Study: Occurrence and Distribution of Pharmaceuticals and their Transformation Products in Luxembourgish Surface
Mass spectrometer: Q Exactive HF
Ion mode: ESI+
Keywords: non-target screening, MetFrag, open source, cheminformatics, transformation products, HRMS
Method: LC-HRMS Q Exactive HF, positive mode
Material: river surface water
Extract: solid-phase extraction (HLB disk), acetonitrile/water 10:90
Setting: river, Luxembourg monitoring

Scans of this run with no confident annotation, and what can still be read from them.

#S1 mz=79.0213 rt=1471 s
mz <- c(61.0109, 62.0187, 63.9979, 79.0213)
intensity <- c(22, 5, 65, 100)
label <- c("C2H5S+", NA, NA, "C2H7OS+ (precursor)")
Call: C2H6OS, seen as [M+H]+; assigned to Dimethyl sulfoxide, C[S+](C)[O-].
Candidates for C2H6OS [M+H]+, with the chance of each: Dimethyl sulfoxide, C[S+](C)[O-], p=90%; other, p=10%

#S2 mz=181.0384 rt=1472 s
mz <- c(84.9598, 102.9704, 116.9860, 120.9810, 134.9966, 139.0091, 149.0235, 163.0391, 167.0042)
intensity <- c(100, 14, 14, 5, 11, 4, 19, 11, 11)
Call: Likely inorganic or metal-containing ion.

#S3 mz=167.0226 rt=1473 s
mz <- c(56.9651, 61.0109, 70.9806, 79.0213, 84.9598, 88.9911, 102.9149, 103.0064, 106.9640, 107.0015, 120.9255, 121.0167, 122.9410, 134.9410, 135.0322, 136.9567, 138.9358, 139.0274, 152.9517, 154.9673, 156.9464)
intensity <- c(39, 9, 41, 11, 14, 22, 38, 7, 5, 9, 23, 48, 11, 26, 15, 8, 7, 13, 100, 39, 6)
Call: Likely calcium adduct ion: CaC3H11O5+.

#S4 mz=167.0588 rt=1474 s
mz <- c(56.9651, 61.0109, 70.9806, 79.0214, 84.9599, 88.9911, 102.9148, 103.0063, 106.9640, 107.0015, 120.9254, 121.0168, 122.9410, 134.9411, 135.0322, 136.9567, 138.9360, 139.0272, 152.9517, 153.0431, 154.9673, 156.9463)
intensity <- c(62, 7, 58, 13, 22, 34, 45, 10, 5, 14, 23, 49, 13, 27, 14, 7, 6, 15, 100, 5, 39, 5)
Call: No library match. No formula scored well. Mass differences fit C2H4 to 139.0272, CH4O to 135.0322, C2H6O to 121.0168.

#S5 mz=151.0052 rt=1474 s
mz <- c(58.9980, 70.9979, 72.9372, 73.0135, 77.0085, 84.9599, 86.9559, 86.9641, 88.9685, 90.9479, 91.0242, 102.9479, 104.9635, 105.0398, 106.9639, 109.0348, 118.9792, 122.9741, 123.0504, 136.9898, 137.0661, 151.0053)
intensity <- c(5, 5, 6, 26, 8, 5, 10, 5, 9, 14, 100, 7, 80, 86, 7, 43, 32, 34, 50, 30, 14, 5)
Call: Likely iron adduct ion: FeC3H11O3+. A better scan would help confirm this.

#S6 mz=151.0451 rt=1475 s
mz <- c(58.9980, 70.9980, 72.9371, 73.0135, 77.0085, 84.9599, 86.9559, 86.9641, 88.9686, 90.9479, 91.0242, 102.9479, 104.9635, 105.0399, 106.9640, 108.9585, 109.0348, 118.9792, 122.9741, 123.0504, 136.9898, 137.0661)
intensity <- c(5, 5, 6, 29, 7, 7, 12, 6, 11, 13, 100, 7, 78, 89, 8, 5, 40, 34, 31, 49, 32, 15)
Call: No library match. No formula scored well. Mass differences fit CO to 123.0504, C2H2O to 109.0348, CH2O2 to 105.0399, C2H4O2 to 91.0242.

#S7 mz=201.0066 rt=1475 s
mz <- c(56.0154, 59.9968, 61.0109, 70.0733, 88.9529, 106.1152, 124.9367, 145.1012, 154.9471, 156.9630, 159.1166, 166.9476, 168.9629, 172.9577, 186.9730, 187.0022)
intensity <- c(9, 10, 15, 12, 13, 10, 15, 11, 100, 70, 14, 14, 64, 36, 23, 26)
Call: Likely inorganic or metal-containing ion.

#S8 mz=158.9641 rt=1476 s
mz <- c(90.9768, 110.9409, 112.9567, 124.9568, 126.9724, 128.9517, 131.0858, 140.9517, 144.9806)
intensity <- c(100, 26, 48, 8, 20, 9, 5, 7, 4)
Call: Likely inorganic or metal-containing ion.

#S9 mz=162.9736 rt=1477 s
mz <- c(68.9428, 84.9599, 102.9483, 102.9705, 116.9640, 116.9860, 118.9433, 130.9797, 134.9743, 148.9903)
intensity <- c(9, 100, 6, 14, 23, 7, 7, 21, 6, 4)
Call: Likely inorganic or metal-containing ion.

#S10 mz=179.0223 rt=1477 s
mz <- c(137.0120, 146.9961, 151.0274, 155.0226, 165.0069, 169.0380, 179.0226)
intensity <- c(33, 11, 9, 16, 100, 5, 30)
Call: Likely calcium adduct ion: CaC4H11O5+.

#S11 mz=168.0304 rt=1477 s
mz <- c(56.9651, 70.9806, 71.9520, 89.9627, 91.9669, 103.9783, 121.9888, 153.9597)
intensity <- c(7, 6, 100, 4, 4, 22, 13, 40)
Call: Likely inorganic or metal-containing ion.

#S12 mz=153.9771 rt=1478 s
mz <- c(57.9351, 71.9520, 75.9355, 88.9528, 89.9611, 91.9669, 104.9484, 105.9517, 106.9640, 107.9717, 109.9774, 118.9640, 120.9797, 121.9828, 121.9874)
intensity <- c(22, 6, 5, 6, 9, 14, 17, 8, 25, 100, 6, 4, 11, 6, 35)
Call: Likely inorganic or metal-containing ion.

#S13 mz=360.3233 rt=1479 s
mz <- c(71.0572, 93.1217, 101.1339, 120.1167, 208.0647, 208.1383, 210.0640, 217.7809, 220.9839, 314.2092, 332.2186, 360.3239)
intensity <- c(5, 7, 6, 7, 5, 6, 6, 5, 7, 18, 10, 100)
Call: Composition C22H43NNaO+; not identified further. Another ion of the same compound would help confirm this.

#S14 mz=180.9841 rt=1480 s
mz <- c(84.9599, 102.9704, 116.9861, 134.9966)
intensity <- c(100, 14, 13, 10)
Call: Likely inorganic or metal-containing ion.

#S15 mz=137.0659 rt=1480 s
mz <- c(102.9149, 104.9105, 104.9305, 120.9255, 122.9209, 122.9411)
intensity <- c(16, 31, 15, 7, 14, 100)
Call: Likely inorganic or metal-containing ion. A better scan would help confirm this.
